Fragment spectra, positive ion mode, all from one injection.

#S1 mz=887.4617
Large: 337.231, 365.225, 480.286
Medium: 155.099, 183.165, 211.157 [C10H19N4O+], 233.142, 252.144, 261.134, 338.235, 366.227, 481.288, 627.350, 887.474 [C46H63N8O10+ (precursor)]
Call: Ion C46H63N8O10+, likely [M+H]+ of C46H62N8O10; structure open. This scan alone may not settle the call. Retention time: 235 s.
Possible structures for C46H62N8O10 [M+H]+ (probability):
- CCC(C)C(NC(=O)C1CCCN1C(=O)CNC(=O)C1CCCN1C(=O)C(Cc1ccccc1)NC(=O)C1CCCN1C(=O)C(N)Cc1ccc(O)cc1)C(=O)N1CCCC1C(=O)O, p=0.29
- none of these, p=0.71

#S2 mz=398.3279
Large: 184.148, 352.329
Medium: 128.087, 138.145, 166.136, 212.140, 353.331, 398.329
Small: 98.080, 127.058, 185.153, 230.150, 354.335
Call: Tentative composition C23H44NO4+. This scan alone may not settle the call. Some main peaks are unassigned, so the spectrum may be mixed. Retention time: 435 s.

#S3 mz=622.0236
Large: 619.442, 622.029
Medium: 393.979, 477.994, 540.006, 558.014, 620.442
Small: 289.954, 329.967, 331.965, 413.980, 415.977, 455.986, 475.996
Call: Reads as inorganic or metal-containing ion. This scan alone may not settle the call. Retention time: 488 s.

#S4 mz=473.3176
Large: 305.138, 361.199 [C21H30O3P+]
Medium: 249.080, 306.143, 362.201, 417.257 [C25H38O3P+ (loss of C4H8)]
Call: Ion C29H46O3P+, likely [M+H]+ of C29H45O3P; structure open. Class: Benzene and substituted derivatives. This scan alone may not settle the call. Retention time: 627 s.
Possible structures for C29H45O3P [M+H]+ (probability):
- CC(C)(C)c1ccc(OP(C)(=O)Oc2ccc(C(C)(C)C)cc2C(C)(C)C)c(C(C)(C)C)c1, p=0.20
- bis(2,4-ditert-butylphenyl) methyl phosphite, COP(Oc1ccc(C(C)(C)C)cc1C(C)(C)C)Oc1ccc(C(C)(C)C)cc1C(C)(C)C, p=0.11
- Cc1cc(C(C)(C)C)c(OP(O)Oc2ccc(C(C)(C)C)cc2C(C)(C)C)c(C(C)(C)C)c1, p=0.09
- none of these, p=0.60

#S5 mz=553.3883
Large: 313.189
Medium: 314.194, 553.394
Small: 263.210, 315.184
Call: Tentative composition C30H58NaO5S+. This scan alone may not settle the call. Some main peaks are unassigned, so the spectrum may be mixed. Retention time: 690 s.

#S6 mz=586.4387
Large: 418.251 [C24H37NO3P+], 474.313 [C28H45NO3P+], 475.314, 530.373 [C32H53NO3P+ (loss of C4H8)]
Medium: 306.136, 362.197, 419.255, 476.320, 531.380
Small: 363.195, 586.437 [C36H61NO3P+ (precursor)]
Call: Ion C36H61NO3P+, likely [M+H]+ of C36H60NO3P; structure open. Class: Benzene and substituted derivatives. This scan alone may not settle the call. Retention time: 709 s.

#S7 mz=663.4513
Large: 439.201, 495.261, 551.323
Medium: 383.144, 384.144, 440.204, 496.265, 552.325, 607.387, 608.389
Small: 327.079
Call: Likely Tris(2,4-di-tert-butylphenyl)phosphate, CC(C)(C)c1ccc(OP(=O)(Oc2ccc(C(C)(C)C)cc2C(C)(C)C)Oc2ccc(C(C)(C)C)cc2C(C)(C)C)c(C(C)(C)C)c1 (C42H63O4P, [M+H]+). Retention time: 738 s.

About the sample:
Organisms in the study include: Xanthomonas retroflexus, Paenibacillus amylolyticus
Instrument: microTOF LC
Preparation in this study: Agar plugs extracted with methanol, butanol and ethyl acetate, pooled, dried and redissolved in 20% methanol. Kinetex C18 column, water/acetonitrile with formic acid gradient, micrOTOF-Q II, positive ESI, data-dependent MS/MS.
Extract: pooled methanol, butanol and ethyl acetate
Medium: 50% tryptic soy agar
Time: 48 h
Study: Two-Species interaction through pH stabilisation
